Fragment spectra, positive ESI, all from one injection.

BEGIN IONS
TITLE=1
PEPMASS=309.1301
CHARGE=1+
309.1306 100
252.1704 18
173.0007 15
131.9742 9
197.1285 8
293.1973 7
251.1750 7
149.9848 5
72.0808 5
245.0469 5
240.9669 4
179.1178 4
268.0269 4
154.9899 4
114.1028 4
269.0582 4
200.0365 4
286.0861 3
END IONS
Low-mass fragments fit 114.1028 C5H12N3+, 72.0808 C4H10N+. RT 2.5 min.

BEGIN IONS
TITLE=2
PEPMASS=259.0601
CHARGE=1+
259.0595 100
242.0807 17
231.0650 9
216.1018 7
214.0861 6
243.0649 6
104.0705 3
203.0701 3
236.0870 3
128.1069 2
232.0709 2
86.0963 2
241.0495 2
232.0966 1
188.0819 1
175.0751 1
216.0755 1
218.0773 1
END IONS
Losses from the precursor: CO to 231.0650. Low-mass fragments fit 104.0705 C4H10NO2+. RT 2.5 min.

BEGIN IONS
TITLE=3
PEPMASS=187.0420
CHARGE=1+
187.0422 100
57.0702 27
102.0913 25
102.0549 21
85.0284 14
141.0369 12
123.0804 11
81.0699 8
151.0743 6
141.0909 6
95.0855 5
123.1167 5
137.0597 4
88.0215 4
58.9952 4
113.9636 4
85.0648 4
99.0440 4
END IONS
Losses from the precursor: CH2O2 to 141.0369. Low-mass fragments fit 137.0597 C8H9O2+, 123.0804 C8H11O+, 99.0440 C5H7O2+, 95.0855 C7H11+, 85.0648 C5H9O+, 85.0284 C4H5O2+, 81.0699 C6H9+, 57.0702 C4H9+. RT 2.5 min.

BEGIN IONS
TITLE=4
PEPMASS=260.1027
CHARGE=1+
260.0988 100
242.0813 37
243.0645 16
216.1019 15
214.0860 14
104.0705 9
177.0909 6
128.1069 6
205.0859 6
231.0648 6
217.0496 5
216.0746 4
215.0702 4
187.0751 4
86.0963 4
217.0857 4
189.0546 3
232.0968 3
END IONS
Low-mass fragments fit 128.1069 C7H14NO+, 104.0705 C4H10NO2+, 86.0963 C5H12N+. RT 2.5 min.

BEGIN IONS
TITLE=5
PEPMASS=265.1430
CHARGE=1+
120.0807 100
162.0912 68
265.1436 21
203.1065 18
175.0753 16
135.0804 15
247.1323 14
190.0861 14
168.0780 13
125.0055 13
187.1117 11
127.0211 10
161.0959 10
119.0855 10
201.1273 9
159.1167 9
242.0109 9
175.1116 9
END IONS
Losses from the precursor: H2O to 247.1323. Low-mass fragments fit 159.1167 C12H15+, 135.0804 C9H11O+, 120.0807 C8H10N+, 119.0855 C9H11+. Often a marker: 120.0807 (phenylalanine immonium); isomers are possible. RT 2.5 min.

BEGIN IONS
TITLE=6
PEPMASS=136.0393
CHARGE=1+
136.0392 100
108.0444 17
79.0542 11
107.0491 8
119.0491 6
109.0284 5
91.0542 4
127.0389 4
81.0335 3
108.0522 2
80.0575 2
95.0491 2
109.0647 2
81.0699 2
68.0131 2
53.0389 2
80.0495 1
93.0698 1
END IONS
The ion is C7H6NO2+. RT 2.5 min.

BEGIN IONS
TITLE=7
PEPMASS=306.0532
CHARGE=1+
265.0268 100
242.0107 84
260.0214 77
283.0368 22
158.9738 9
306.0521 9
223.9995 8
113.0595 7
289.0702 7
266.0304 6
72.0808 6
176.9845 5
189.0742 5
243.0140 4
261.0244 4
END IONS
Low-mass fragments fit 113.0595 C6H9O2+, 72.0808 C4H10N+. RT 2.5 min.

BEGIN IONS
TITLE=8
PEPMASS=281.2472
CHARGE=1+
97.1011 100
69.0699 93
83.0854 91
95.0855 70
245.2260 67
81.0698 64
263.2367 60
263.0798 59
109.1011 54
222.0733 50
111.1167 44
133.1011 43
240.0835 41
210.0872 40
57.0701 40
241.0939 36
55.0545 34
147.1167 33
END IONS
Losses from the precursor: H2O to 263.2367, 2 H2O to 245.2260. Low-mass fragments fit 111.1167 C8H15+, 109.1011 C8H13+, 97.1011 C7H13+, 95.0855 C7H11+, 83.0854 C6H11+, 81.0698 C6H9+, 69.0699 C5H9+, 57.0701 C4H9+, 55.0545 C4H7+. RT 2.6 min.

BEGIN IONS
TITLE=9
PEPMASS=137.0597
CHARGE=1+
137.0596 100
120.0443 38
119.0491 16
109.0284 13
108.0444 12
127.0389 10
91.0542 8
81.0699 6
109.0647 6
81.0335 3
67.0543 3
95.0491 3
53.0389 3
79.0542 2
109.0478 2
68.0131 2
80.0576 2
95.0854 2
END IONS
The ion is C8H9O2+. RT 2.6 min.

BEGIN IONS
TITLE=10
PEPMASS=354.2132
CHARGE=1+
310.2231 100 C15H28N5O2+ loss of CO2
252.1704 64 C13H22N3O2+ loss of C3H6N2O2
354.2126 58 precursor
197.1283 34 C10H17N2O2+ loss of C6H11N3O2
251.1751 29 C14H23N2O2+ loss of C2H5N3O2
72.0807 27 C4H10N+
293.1969 25 C15H25N4O2+ loss of CH3NO2
114.1025 18 C5H12N3+
179.1177 18 C10H15N2O+ loss of C6H13N3O3
311.2260 11
235.1440 10 C13H19N2O2+ loss of C3H9N3O2
268.2018 9 C14H26N3O2+ loss of C2H2N2O2
97.0760 8 C5H9N2+
70.0651 6 C4H8N+
253.1739 5
138.0913 5 C8H12NO+
327.1908 5
113.1072 5 C6H13N2+
END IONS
Tentative composition C16H28N5O4+. (p = 0.54). RT 2.6 min.

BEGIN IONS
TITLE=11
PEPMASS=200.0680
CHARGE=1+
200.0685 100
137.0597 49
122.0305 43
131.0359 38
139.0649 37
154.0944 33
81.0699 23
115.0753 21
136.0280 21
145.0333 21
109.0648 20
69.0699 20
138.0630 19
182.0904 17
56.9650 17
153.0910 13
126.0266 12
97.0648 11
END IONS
The ion is C10H11NNaO2+. This ion alone may not settle the call. RT 2.6 min.

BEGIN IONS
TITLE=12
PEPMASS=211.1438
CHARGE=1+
211.1440 100 precursor
140.0341 37
70.0651 36 C4H8N+ loss of C7H11NO2
170.0810 27
183.1491 15 C10H19N2O+ loss of CO
86.0963 14 C5H12N+ loss of C6H7NO2
57.0701 10 C4H9+ loss of C7H10N2O2
194.0810 6
151.0863 5 C8H11N2O+ loss of C3H8O
133.0758 5 C8H9N2+ loss of C3H10O2
152.0704 4 C8H10NO2+ loss of C3H9N
114.0912 4 C6H12NO+ loss of C5H7NO
98.0236 4 C4H4NO2+ loss of C7H15N
155.1542 4 C9H19N2+ loss of C2O2
138.1277 4 C9H16N+ loss of C2H3NO2
153.0547 3
194.1171 2 C11H16NO2+ loss of NH3
98.0600 2 C5H8NO+ loss of C6H11NO
END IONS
Ion C11H19N2O2+, likely [M+H]+ of C11H18N2O2; structure open. (p = 0.93). RT 2.6 min.
Structure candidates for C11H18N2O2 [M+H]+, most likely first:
  Cyclo(proline-leucine), CC(C)CC1NC(=O)C2CCCN2C1=O, p=0.12
  other, p=0.88

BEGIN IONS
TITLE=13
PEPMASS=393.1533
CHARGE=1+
197.0807 100 C10H13O4+ loss of C10H12O4
216.0878 46
300.1088 41
137.0597 17 C8H9O2+
240.0878 15
393.1524 13 precursor
198.0841 7
109.0647 4 C7H9O+
301.1112 4
81.0699 4 C6H9+
END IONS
Tentative composition C20H25O8+. This scan alone may not settle the call. (p = 0.84). RT 2.6 min.

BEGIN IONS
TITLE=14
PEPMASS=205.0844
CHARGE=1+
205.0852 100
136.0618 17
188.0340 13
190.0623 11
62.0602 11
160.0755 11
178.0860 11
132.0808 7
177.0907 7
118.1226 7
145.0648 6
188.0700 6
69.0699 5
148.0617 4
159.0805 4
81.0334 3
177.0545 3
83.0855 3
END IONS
Losses from the precursor: CO to 177.0907. Low-mass fragments fit 148.0617 C6H6N5+, 136.0618 C5H6N5+, 132.0808 C9H10N+, 83.0855 C6H11+, 81.0334 C5H5O+, 69.0699 C5H9+, 62.0602 C2H8NO+. Often a marker: 136.0618 (protonated adenine); isomers are possible. RT 2.6 min.

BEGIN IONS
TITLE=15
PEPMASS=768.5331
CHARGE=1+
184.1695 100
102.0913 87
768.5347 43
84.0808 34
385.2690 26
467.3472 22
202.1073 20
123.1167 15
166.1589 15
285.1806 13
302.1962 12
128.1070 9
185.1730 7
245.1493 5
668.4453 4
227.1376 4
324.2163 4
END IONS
Low-mass fragments fit 166.1589 C11H20N+, 128.1070 C7H14NO+, 123.1167 C9H15+, 102.0913 C5H12NO+, 84.0808 C5H10N+. Often a marker: 84.0808 (lysine or pipecolate immonium); isomers are possible. RT 2.6 min.

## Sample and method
Organism or sample type: Alternaria
Mass spectrometer: Q Exactive
Preparation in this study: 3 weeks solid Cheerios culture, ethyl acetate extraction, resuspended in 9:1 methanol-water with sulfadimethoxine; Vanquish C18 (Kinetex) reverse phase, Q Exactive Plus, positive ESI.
Time: 3 weeks
Material: fungal culture extract
Method: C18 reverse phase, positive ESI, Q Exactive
Extract: ethyl acetate
Project: Chemical and Genetic Fungal Diversity
